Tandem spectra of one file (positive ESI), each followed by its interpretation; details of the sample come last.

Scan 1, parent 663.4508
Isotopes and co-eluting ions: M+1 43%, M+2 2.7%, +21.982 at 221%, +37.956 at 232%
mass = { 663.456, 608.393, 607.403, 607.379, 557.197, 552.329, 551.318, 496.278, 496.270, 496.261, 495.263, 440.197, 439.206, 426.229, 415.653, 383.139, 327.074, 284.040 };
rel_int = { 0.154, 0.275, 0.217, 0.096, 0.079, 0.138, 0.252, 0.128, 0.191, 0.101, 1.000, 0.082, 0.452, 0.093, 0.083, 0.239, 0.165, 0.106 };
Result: Best ion formula, uncertain: C42H64O4P+. Confidence 0.82. Retention time: 12.5 min. Energy setting: 15.
Candidates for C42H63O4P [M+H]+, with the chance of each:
Tris(2,4-di-tert-butylphenyl)phosphate, CC(C)(C)c1ccc(OP(=O)(Oc2ccc(C(C)(C)C)cc2C(C)(C)C)Oc2ccc(C(C)(C)C)cc2C(C)(C)C)c(C(C)(C)C)c1, p=14%
tris(2,3-ditert-butylphenyl) phosphate, CC(C)(C)c1cccc(OP(=O)(Oc2cccc(C(C)(C)C)c2C(C)(C)C)Oc2cccc(C(C)(C)C)c2C(C)(C)C)c1C(C)(C)C, p=5%
something else, p=81%
Peak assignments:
383.139 C22H24O4P+
439.206 C26H32O4P+
495.263 C30H40O4P+ loss of C12H24
663.456 C42H64O4P+ (precursor)

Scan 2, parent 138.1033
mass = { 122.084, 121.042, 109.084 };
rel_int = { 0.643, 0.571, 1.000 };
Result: Best ion formula, uncertain: C7H12N3+. Much of the strong signal is not assigned to this ion. The spectrum may be mixed. Retention time: 12.7 min. Energy setting: 15.

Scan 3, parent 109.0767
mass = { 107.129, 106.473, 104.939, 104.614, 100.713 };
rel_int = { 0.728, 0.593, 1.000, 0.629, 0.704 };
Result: Best ion formula, uncertain: C6H9N2+. May be an in-source fragment. Much of the strong signal is not assigned to this ion. The spectrum may be mixed. Retention time: 13.0 min. Energy setting: 15.

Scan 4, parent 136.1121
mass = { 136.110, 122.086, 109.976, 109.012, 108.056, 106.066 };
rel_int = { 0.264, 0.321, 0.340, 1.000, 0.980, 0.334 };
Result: Best ion formula, uncertain: C9H14N+. Much of the strong signal is not assigned to this ion. The spectrum may be mixed. Retention time: 13.0 min. Energy setting: 15.

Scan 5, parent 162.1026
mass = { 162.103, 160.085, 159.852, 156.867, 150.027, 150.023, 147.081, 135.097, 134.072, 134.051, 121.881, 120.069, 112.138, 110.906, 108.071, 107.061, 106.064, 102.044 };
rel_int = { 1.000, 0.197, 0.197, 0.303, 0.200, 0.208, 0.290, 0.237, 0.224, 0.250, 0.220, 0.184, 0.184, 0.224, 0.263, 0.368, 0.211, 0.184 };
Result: Best ion formula, uncertain: C9H12N3+. This scan alone may not settle the call. The spectrum may be mixed. Retention time: 13.1 min. Energy setting: 15.

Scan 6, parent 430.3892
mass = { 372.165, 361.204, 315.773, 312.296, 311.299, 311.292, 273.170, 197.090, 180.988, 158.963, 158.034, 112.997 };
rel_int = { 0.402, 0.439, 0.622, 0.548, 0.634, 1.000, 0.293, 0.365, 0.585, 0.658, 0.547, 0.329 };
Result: Best ion formula, uncertain: C25H52NO4+. Much of the strong signal is not assigned to this ion. The spectrum may be mixed. Retention time: 13.1 min. Energy setting: 15.

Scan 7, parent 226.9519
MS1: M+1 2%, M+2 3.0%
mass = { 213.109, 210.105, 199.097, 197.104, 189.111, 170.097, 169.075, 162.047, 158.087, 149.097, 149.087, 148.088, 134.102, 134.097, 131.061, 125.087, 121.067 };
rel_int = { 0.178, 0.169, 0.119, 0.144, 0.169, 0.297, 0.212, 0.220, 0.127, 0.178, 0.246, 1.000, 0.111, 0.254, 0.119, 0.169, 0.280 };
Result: Unknown. Retention time: 13.2 min. Energy setting: 15.

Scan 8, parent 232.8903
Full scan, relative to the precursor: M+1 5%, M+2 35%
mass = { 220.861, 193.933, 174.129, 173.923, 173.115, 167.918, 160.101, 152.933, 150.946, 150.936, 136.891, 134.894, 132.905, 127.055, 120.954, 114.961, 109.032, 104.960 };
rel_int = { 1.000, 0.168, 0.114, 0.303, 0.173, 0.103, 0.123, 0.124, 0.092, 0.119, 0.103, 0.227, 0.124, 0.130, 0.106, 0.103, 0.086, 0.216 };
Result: Mass differences fit SO3 to 152.933. Retention time: 13.4 min. Energy setting: 15.

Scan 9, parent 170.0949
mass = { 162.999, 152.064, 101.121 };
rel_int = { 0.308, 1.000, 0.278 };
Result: Best ion formula, uncertain: C12H12N+. Confidence 0.40. The spectrum may be mixed. Retention time: 13.6 min. Energy setting: 15.

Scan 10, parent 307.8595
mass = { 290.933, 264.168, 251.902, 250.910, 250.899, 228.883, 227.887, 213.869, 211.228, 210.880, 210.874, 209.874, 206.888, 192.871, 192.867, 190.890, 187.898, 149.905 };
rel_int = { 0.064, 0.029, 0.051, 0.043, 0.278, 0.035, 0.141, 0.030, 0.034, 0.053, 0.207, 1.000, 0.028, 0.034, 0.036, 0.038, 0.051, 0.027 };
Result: Likely inorganic or metal-containing ion. Confidence 0.80. Retention time: 14.4 min. Energy setting: 15.

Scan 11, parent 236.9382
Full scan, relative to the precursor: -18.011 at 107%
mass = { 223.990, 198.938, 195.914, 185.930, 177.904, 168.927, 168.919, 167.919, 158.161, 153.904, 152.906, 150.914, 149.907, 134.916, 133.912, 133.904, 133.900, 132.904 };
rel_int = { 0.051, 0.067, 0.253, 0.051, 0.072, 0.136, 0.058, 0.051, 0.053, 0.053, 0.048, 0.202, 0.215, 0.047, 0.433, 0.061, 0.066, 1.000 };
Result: Likely inorganic or metal-containing ion. Confidence 0.80. Retention time: 15.0 min. Energy setting: 15.

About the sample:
Instrument: Waters SYNAPT G2-S
